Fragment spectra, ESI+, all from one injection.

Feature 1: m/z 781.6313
* 781.6332 100 [C48H86NaO6+ precursor]
* 722.4922 2
* 746.6241 2
* 598.4950 1
* 581.4506 1 [C36H62NaO4+]
* 507.4440 1 [C32H59O4+]
* 529.4222 1
* 533.4565 1
-> Tentative composition C48H86NaO6+. Estimated probability 0.59. Elutes at 9.6 min.

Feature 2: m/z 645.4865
* 645.4871 100 [C36H70O7P+ precursor]
* 197.0795 12 [C10H13O4+]
* 381.2950 4
* 307.2570 4
* 237.1048 3
* 409.3383 2
* 339.2904 2 [C21H39O3+]
* 289.2538 2 [C20H33O+]
* 325.2742 2 [C20H37O3+]
* 313.2736 1 [C19H37O3+]
* 627.6223 1
* 109.1025 1
* 525.8942 1
* 173.1327 1 [C13H17+]
* 163.1572 1
* 145.1064 1
* 299.2275 1
* 95.0865 1 [C7H11+]
-> Tentatively the lipid PA O-33:2 (C36H69O7P, [M+H]+). Estimated probability 0.51. Elutes at 10.0 min.

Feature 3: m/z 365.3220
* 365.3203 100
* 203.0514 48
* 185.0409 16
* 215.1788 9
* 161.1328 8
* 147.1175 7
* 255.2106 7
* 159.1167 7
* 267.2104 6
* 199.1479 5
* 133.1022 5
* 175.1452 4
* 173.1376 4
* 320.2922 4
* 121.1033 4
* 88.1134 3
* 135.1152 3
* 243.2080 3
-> Low-mass fragments fit 161.1328 C12H17+, 159.1167 C12H15+, 147.1175 C11H15+, 133.1022 C10H13+. No confident formula. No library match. Elutes at 9.6 min.

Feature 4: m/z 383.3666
* 383.3674 100 [C28H47+ precursor]
* 301.2891 16 [C22H37+ loss of C6H10]
* 313.2878 9 [C23H37+ loss of C5H10]
* 301.1404 7
* 175.1484 7 [C13H19+]
* 163.1479 6 [C12H19+]
* 147.1177 5 [C11H15+]
* 287.2746 5 [C21H35+ loss of C7H12]
* 189.1634 5 [C14H21+ loss of C14H26]
* 133.1010 4 [C10H13+]
* 149.1325 4 [C11H17+]
* 95.0864 4 [C7H11+]
* 271.2409 4 [C20H31+ loss of C8H16]
* 161.1316 3 [C12H17+]
* 121.1015 3 [C9H13+]
* 257.2255 3 [C19H29+ loss of C9H18]
* 135.1154 3
* 229.1962 3 [C17H25+ loss of C11H22]
-> Tentative composition C28H47+. A better scan would help confirm this. Estimated probability 0.70. Elutes at 10.9 min.

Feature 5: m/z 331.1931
* 331.1904 100 [C20H27O4+ precursor]
* 197.0797 42 [C10H13O4+ loss of C10H14]
* 299.1648 23 [C19H23O3+ loss of CH4O]
* 285.1852 9 [C19H25O2+ loss of CH2O2]
* 313.1778 9 [C20H25O3+ loss of H2O]
* 223.0976 9 [C12H15O4+ loss of C8H12]
* 271.1665 8
* 267.1385 7 [C18H19O2+ loss of C2H8O2]
* 154.0616 6 [C8H10O3+•]
* 221.0808 6 [C12H13O4+ loss of C8H14]
* 239.1057 6
* 167.0703 6 [C9H11O3+ loss of C11H16O]
* 204.0764 6
* 169.0848 6 [C9H13O3+ loss of C11H14O]
* 171.0800 5 [C12H11O+ loss of C8H16O3]
* 181.0837 5
* 225.0878 5
* 281.1512 5
-> Tentative composition C20H27O4+. Estimated probability 0.56. Elutes at 10.0 min.

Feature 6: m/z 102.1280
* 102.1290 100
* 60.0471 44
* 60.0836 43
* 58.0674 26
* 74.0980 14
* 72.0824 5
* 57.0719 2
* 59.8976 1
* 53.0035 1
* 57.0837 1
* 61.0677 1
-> Tentative composition C6H16N+. Much of the strong signal is not assigned to this ion. Elutes at 9.8 min.

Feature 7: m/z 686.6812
* 686.6830 100 [C46H88NO2+ precursor]
* 320.3309 15 [C22H42N+]
* 292.2984 6 [C20H38N+]
* 668.6780 4
* 264.2678 3 [C18H34N+]
* 338.3416 2 [C22H44NO+]
* 391.2862 2
* 308.3373 1
* 318.3133 1 [C22H40N+]
* 402.4069 1 [C28H52N+]
* 346.3434 1
* 525.9160 1
* 279.1622 1
* 149.0212 1
* 668.6285 1
* 310.3106 1
-> Probably Cer 46:2;O2, C46H89NO3, as [M+H-H2O]+. Estimated probability 0.76. Elutes at 9.3 min.

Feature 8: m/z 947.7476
* 947.7521 100 [C59H104KO6+ precursor]
* 603.5349 38 [C39H71O4+]
* 88.1128 14
* 265.2525 6 [C18H33O+]
* 339.2901 4 [C21H39O3+]
* 604.5554 3
* 605.1368 2
* 247.2420 2 [C18H31+]
* 601.5959 2
* 575.5049 2 [C37H67O4+]
* 665.4572 2 [C40H66KO5+]
* 89.1153 1
* 529.4958 1
* 605.6946 1
* 665.5500 1
* 631.5657 1
* 604.1669 1
* 885.7912 1
-> Tentative composition C59H104KO6+. Elutes at 10.6 min.

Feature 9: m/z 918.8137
* 619.5309 100 [C39H71O5+]
* 603.5355 76 [C39H71O4+]
* 573.4888 51 [C37H65O4+]
* 601.5192 31 [C39H69O4+]
* 901.7876 25 [C57H105O7+ loss of NH3]
* 883.7767 14 [C57H103O6+ loss of H2O + NH3]
* 621.4890 13
* 901.7391 12
* 647.5043 11
* 591.4988 8 [C37H67O5+]
* 493.3891 8 [C30H53O5+]
* 649.5182 7
* 477.3948 7 [C30H53O4+]
* 631.5673 5 [C41H75O4+]
* 339.2886 4 [C21H39O3+]
* 619.4764 3
* 311.2575 3
* 337.2739 3
-> Tentative composition C57H108NO7+. Elutes at 9.9 min.

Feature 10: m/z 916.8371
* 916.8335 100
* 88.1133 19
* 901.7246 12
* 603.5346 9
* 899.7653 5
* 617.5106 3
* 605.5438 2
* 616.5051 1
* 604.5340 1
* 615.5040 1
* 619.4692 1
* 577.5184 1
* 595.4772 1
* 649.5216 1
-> The ion is C58H110NO6+. A better scan would help confirm this. Elutes at 10.2 min.

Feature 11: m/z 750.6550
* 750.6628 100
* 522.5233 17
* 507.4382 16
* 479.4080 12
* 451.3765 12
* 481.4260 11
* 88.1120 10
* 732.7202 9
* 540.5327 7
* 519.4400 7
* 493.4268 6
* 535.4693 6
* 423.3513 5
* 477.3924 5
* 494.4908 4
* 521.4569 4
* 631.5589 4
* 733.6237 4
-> Mass differences fit NH3 to 733.6237. Low-mass fragments fit 88.1120 C5H14N+. No confident formula. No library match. Elutes at 9.5 min.

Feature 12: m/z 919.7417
* 919.7382 100 [C57H100NaO7+ precursor]
* 884.7791 15
* 602.5221 6
* 604.5387 5
* 620.5299 3
* 601.5176 3
* 603.5369 2 [C39H71O4+]
* 619.5278 2
* 630.5527 1
* 866.7685 1
* 576.5065 1
* 902.7844 1
* 859.5934 1
* 637.4772 1 [C39H66NaO5+]
* 901.8145 1
* 613.4778 1
-> The ion is C57H100NaO7+. Class: Glycerolipids. Another ion of the same compound would help confirm this. Estimated probability 0.97. Elutes at 9.5 min.

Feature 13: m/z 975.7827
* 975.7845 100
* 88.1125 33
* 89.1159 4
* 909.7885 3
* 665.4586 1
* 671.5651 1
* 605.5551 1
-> Tentative composition C61H108KO6+. Another ion of the same compound would help confirm this. Elutes at 10.8 min.

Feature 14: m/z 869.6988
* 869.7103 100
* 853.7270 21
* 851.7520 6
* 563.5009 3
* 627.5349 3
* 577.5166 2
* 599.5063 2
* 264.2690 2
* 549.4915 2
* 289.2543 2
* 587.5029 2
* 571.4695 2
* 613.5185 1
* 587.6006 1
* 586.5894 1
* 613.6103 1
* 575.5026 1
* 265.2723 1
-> The ion is C53H98KO6+. Another ion of the same compound would help confirm this. Elutes at 10.4 min.

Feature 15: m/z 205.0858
* 149.0230 100 [C8H5O3+ loss of C4H8]
* 163.9688 28
* 187.9951 11
* 121.0277 11 [C7H5O2+ loss of C5H8O]
* 122.9396 11
* 119.9820 8
* 63.9293 7
* 128.9548 6
* 150.9516 5
* 186.9928 4
* 107.9164 3
* 65.0393 3
* 145.0528 3
* 84.9958 2
* 169.9625 2
* 78.9515 2
* 205.0886 2
* 170.9667 2
-> Likely Monobutyl phthalate, CCCCOC(=O)c1ccccc1C(=O)O or a close isomer (C12H14O4, [M+H-H2O]+). Class: Benzene and substituted derivatives. Estimated probability 0.81. Elutes at 9.9 min.
Chance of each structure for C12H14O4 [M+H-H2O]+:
  Monobutyl phthalate, CCCCOC(=O)c1ccccc1C(=O)O: 39%
  something else: 61%

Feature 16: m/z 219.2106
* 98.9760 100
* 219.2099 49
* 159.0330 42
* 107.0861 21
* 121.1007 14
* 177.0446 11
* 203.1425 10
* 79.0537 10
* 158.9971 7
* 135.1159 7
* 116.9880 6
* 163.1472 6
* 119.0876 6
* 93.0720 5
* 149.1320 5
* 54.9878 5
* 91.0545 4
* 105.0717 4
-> Tentative composition C16H27+. The call may need more than this one scan. Much of the strong signal is not assigned to this ion. Elutes at 11.0 min.

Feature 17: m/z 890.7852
* 890.7822 100 [C55H104NO7+ precursor]
* 591.4996 86 [C37H67O5+]
* 603.5358 40 [C39H71O4+]
* 873.7576 6 [C55H101O7+ loss of NH3]
* 617.5146 3
* 575.5038 3
* 577.5178 3
* 619.5317 3
* 545.4572 2
* 565.4820 2
* 593.5154 1
* 573.4879 1
-> Tentative composition C55H104NO7+. Elutes at 9.6 min.

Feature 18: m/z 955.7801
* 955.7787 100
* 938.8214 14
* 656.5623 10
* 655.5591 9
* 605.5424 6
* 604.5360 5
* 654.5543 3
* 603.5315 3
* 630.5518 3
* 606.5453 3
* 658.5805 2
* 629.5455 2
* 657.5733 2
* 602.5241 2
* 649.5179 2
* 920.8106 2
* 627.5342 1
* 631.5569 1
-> The ion is C61H104NaO6+. Another ion of the same compound would help confirm this. Elutes at 10.5 min.

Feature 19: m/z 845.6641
* 845.6675 100 [C53H90NaO6+ precursor]
* 576.5038 92
* 574.4894 63
* 828.7175 62
* 575.4982 60 [C35H68NaO4+]
* 546.4604 36
* 573.4853 30
* 545.4537 28
* 548.4689 27
* 547.4712 19
* 563.5226 16
* 602.5184 15
* 520.4458 14
* 809.6655 13
* 572.4739 12
* 743.6208 11 [C47H83O6+ loss of C6H7Na]
* 521.4517 11 [C31H62NaO4+]
* 785.6745 9
-> The ion is C53H90NaO6+. Another ion of the same compound would help confirm this. Estimated probability 0.93. Elutes at 9.8 min.

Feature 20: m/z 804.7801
* 804.7789 100 [C52H102NO4+ precursor]
* 535.4738 56 [C34H63O4+]
* 522.5258 55 [C34H68NO2+]
* 533.4587 34
* 547.4738 21
* 540.5367 21 [C34H70NO3+]
* 786.7720 20 [C52H100NO3+ loss of H2O]
* 505.4262 19
* 561.4881 18
* 507.4427 15 [C32H59O4+]
* 575.5050 13
* 521.4591 11 [C33H61O4+]
* 573.4885 10
* 545.4587 9
* 519.4425 9
* 493.4279 8 [C31H57O4+]
* 787.6848 6
* 481.4262 5 [C30H57O4+]
-> Tentative composition C52H102NO4+. Estimated probability 0.53. Elutes at 9.8 min.
Chance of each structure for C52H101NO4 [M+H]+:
  CCCCCCCCC=CCCCCCCCC(=O)OCC(NC(=O)CCCCCCCCCCCCCCC)C(O)CCCCCCCCCCCCCCC (in silico): 14%
  something else: 86%

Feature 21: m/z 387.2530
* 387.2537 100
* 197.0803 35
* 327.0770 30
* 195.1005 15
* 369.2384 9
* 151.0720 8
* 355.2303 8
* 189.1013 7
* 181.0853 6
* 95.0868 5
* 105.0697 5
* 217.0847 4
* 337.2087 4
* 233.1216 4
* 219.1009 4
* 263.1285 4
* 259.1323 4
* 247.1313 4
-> Tentative composition C24H35O4+. Elutes at 10.0 min.

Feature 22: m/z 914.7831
* 914.7794 100 [C57H104NO7+ precursor]
* 591.4977 34 [C37H67O5+]
* 615.4977 22 [C39H67O5+]
* 897.7554 18 [C57H101O7+ loss of NH3]
* 627.5339 12 [C41H71O4+]
* 603.5333 7 [C39H71O4+]
* 879.7480 6 [C57H99O6+ loss of H2O + NH3]
* 589.4798 4 [C37H65O5+]
* 601.5176 4 [C39H69O4+]
* 617.5114 3 [C39H69O5+]
* 339.2882 3 [C21H39O3+]
* 629.5516 3 [C41H73O4+]
* 573.4869 3 [C37H65O4+]
* 597.4860 2 [C39H65O4+]
* 641.5091 2 [C41H69O5+]
* 883.7735 2
* 563.4660 2 [C35H63O5+]
* 643.5344 2
-> Tentative composition C57H104NO7+. Elutes at 9.5 min.

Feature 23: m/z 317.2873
* 317.2834 100 [C22H37O+ precursor]
* 299.2722 42 [C22H35+ loss of H2O]
* 219.2103 12 [C16H27+ loss of C6H10O]
* 121.0991 8
* 135.1170 7 [C10H15+ loss of C12H22O]
* 173.1321 6 [C13H17+ loss of C9H20O]
* 205.1947 6 [C15H25+ loss of C7H12O]
* 233.2247 6 [C17H29+ loss of C5H8O]
* 187.1476 4 [C14H19+ loss of C8H18O]
* 145.0995 4
* 131.0847 4 [C10H11+ loss of C12H26O]
* 93.0693 4 [C7H9+]
* 81.0695 4 [C6H9+]
* 91.0535 3 [C7H7+]
* 95.0843 3
* 79.0536 3 [C6H7+]
* 107.0837 3
* 67.0557 3
-> C22H37O+; most likely C22H38O2 as [M+H-H2O]+. No structure assigned. Class: Fatty Acyls. Estimated probability 0.79. Elutes at 10.8 min.

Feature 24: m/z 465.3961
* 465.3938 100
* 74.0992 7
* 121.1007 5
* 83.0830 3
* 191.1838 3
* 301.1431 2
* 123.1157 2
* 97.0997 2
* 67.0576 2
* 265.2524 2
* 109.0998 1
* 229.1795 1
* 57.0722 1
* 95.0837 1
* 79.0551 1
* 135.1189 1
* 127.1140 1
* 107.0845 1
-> Tentative composition C29H53O4+. Elutes at 9.6 min.

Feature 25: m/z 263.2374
* 263.2383 100 [C18H31O+ precursor]
* 245.2275 52 [C18H29+ loss of H2O]
* 81.0714 20
* 67.0558 19
* 95.0864 17 [C7H11+ loss of C11H20O]
* 133.1014 12 [C10H13+ loss of C8H18O]
* 161.1324 12 [C12H17+ loss of C6H14O]
* 109.1019 11 [C8H13+ loss of C10H18O]
* 123.1171 11 [C9H15+ loss of C9H16O]
* 121.1011 10 [C9H13+ loss of C9H18O]
* 147.1169 8 [C11H15+ loss of C7H16O]
* 165.1646 8 [C12H21+ loss of C6H10O]
* 91.0545 8 [C7H7+ loss of C11H24O]
* 119.0859 8 [C9H11+ loss of C9H20O]
* 135.1166 7 [C10H15+ loss of C8H16O]
* 175.1480 7 [C13H19+ loss of C5H12O]
* 163.1499 7
* 79.0556 6
-> The ion is C18H31O+. Class: Fatty Acyls. Estimated probability 1.00. Elutes at 10.5 min.

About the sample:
Run type: pooled QC
Method: QTOF positive mode
Project: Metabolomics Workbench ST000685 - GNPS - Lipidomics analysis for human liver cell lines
